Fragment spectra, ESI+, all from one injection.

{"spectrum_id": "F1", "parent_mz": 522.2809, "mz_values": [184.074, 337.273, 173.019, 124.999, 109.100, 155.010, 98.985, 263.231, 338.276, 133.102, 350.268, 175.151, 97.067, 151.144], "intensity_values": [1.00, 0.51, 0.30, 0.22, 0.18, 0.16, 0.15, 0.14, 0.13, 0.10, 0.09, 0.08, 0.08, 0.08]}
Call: A weak lead: LPS 18:2, C24H44NO9P, [M+H]+. It comes off at 8.4 min.
Peak assignments: 98.985 = H4O4P+ | 124.999 = C2H6O4P+ | 133.102 = C10H13+ | 155.010 = C3H8O5P+ | 184.074 = C5H15NO4P+ | 337.273 = C21H37O3+ | 350.268 = C21H36NO3+

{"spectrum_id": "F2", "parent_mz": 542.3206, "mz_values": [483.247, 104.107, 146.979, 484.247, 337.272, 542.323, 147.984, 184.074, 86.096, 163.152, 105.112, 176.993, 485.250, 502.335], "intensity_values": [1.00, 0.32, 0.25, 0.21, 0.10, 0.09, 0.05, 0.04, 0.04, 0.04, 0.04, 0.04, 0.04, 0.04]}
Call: Ion C26H50NNaO7P+, likely [M+Na]+ of C26H50NO7P; structure open. Likely class: Glycerophospholipids. It comes off at 8.5 min.
Peak assignments: 86.096 = C5H12N+ | 104.107 = C5H14NO+ | 483.247 = C23H41NaO7P+ loss of C3H9N | 484.247 = C22H40NNaO7P+ loss of C4H10 | 542.323 = C26H50NNaO7P+ precursor

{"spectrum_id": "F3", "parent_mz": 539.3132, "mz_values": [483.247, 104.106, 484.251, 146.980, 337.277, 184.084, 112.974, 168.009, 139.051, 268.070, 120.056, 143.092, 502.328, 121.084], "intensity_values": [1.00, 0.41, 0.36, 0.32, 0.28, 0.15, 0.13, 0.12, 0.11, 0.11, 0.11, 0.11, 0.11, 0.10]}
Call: Small ions: 104.106 C5H14NO+. Commonly read as 104.106 (choline), though other structures fit. No confident formula. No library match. It comes off at 8.5 min.

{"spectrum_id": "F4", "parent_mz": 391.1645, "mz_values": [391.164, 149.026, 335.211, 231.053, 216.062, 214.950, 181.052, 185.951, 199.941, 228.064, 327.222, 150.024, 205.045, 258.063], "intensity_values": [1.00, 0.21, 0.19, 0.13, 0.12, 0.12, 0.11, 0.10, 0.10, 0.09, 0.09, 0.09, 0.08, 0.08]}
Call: Best ion formula, uncertain: C21H24N2NaO4+. Another ion of the same compound would help confirm this. It comes off at 8.6 min.

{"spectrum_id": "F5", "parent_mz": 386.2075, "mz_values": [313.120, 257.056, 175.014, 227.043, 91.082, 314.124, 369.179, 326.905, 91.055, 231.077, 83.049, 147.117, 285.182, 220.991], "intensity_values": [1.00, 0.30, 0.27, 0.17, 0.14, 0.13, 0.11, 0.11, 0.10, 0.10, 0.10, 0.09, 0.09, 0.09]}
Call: Best ion formula, uncertain: C21H28N3O4+. It comes off at 8.6 min.
Peak assignments: 83.049 = C5H7O+ | 91.055 = C7H7+ | 147.117 = C11H15+ | 227.043 = C12H7N2O3+ | 231.077 = C12H11N2O3+ | 257.056 = C13H9N2O4+ | 313.120 = C17H17N2O4+ loss of C4H11N | 369.179 = C21H25N2O4+ loss of NH3

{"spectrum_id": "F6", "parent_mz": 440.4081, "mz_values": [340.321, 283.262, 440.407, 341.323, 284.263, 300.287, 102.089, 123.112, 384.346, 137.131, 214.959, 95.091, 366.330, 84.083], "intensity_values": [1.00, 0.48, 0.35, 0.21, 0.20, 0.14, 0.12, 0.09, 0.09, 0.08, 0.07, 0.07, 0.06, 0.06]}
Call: The ion is C27H54NO3+. A better scan would help confirm this. It comes off at 9.4 min.
Peak assignments: 283.262 = C18H35O2+ | 340.321 = C21H42NO2+ | 384.346 = C23H46NO3+ loss of C4H8 | 440.407 = C27H54NO3+ precursor

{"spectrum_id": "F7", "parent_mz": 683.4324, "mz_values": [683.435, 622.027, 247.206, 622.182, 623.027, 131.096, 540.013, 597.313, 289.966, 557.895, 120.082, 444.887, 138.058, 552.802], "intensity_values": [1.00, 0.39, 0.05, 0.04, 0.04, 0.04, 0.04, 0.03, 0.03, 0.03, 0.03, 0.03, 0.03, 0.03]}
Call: Best ion formula, uncertain: C35H64NaO11+. Another ion of the same compound would help confirm this. It comes off at 9.4 min.

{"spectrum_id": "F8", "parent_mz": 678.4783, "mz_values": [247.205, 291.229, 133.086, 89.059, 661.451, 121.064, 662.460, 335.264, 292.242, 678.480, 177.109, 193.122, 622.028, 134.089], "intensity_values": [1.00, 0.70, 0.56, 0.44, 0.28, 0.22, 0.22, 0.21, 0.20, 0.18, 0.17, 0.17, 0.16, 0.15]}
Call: Best ion formula, uncertain: C35H68NO11+. It comes off at 9.4 min.
Peak assignments: 89.059 = C4H9O2+ | 121.064 = C8H9O+ | 133.086 = C6H13O3+ | 193.122 = C12H17O2+ | 247.205 = C17H27O+ | 661.451 = C35H65O11+ loss of NH3 | 678.480 = C35H68NO11+ precursor

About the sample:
Organism or sample type: Solanum tuberosum
Mass spectrometer: maXis Impact
Study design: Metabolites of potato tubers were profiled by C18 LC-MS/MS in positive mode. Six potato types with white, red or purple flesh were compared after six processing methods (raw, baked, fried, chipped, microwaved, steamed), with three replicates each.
Material: potato tuber
Strain: All Blue
Treatment: Baked
Flesh color: Purple
Method: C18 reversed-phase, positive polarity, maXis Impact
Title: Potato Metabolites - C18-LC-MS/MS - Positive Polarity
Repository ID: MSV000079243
